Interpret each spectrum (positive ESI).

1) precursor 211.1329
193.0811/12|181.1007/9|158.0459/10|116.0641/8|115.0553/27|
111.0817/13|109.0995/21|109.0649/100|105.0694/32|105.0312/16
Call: C12H19O3+; most likely C12H18O3 as [M+H]+. No structure assigned. Eluted at 212 s.
Candidates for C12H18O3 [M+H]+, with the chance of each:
Jasmonic acid, CCC=CCC1C(=O)CCC1CC(=O)O: 0.26
not listed: 0.74
Peak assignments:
105.0694: C8H9+
109.0649: C7H9O+

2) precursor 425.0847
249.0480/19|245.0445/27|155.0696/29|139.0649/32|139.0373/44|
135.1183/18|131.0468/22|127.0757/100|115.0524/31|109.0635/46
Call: Fragments with one fitting formula: 127.0757 C7H11O2+. Eluted at 226 s.

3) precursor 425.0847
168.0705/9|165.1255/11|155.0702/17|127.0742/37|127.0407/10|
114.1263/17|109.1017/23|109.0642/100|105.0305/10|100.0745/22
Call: Fragments with one fitting formula: 155.0702 C8H11O3+, 109.1017 C8H13+. Eluted at 228 s.

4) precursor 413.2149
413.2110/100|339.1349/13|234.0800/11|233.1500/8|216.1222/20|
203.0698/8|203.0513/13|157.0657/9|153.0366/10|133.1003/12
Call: Tentative composition C19H34NaO8+. Eluted at 236 s.

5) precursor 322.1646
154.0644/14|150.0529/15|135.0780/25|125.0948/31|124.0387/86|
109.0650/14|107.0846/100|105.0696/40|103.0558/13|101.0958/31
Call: C17H24NO5+; most likely C17H23NO5 as [M+H]+. No structure assigned. Eluted at 241 s.
Peak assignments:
101.0958: C6H13O+
105.0696: C8H9+
107.0846: C8H11+
109.0650: C7H9O+
124.0387: C6H6NO2+
125.0948: C8H13O+
154.0644: C11H8N+

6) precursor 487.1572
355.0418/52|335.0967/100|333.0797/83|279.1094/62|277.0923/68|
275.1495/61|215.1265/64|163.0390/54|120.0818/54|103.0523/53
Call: No annotation. Eluted at 244 s.

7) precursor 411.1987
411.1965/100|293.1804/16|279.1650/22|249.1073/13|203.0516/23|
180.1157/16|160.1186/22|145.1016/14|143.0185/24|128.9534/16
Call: Tentative composition C19H32NaO8+. This ion alone may not settle the call. Eluted at 245 s.

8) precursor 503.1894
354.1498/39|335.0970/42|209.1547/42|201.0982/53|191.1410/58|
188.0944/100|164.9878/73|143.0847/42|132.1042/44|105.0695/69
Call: Tentative composition C26H31O10+. A better scan would help confirm this. Much of the strong signal is not assigned to this ion. Eluted at 248 s.

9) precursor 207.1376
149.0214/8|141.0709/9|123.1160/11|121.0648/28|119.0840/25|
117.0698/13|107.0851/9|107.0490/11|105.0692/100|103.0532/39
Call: C13H19O2+; most likely C13H18O2 as [M+H]+. No structure assigned. Eluted at 248 s.
Candidates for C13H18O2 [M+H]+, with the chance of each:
CC(C)CC(=O)OCCc1ccccc1: 0.16
Phenethyl valerate, CCCCC(=O)OCCc1ccccc1: 0.06
CCC(C)C(=O)OCCc1ccccc1: 0.05
not listed: 0.73
Peak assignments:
103.0532: C8H7+
105.0692: C8H9+
107.0490: C7H7O+
107.0851: C8H11+
117.0698: C9H9+ loss of C4H10O2
121.0648: C8H9O+ loss of C5H10O
123.1160: C9H15+ loss of C4H4O2

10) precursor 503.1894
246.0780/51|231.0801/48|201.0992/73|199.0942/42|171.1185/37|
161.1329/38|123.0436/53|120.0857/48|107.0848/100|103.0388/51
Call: Tentative composition C26H31O10+. A better scan would help confirm this. Eluted at 249 s.

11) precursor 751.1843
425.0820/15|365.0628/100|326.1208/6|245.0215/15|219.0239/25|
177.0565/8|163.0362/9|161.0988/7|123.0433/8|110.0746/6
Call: Tentative composition C32H40KO18+. This ion alone may not settle the call. Eluted at 253 s.
Peak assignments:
123.0433: C7H7O2+
425.0820: C17H22KO10+

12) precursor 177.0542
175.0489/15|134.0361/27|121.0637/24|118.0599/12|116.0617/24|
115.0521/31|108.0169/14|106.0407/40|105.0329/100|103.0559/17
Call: Tentative composition C10H9O3+. Possibly formed in the source. Eluted at 258 s.
Peak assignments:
105.0329: C7H5O+ loss of C3H4O2
106.0407: C7H6O+•
116.0617: C9H8+•
121.0637: C8H9O+ loss of C2O2
134.0361: C8H6O2+•

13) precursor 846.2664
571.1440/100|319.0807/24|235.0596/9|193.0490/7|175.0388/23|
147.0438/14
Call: Composition C36H48NO22+; not identified further. Much of the strong signal is not assigned to this ion. Eluted at 262 s.

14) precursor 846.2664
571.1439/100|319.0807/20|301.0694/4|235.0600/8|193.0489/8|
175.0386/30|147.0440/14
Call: Composition C36H48NO22+; not identified further. Much of the strong signal is not assigned to this ion. Eluted at 263 s.

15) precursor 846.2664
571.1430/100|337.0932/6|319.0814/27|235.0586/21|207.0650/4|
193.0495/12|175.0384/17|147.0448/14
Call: Composition C36H48NO22+; not identified further. Eluted at 265 s.

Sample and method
Sample origin: Oldenlandia diffusa
Acquired on: 6545 Q-TOF LC/MS
Preparation in this study: 50% ethanol extract; LC-Q-TOF (Agilent 6545), positive ion mode, data-dependent acquisition.
Sample metadata: extract: 50% ethanol; material: herbal medicine (traditional Chinese medicine) extract
Data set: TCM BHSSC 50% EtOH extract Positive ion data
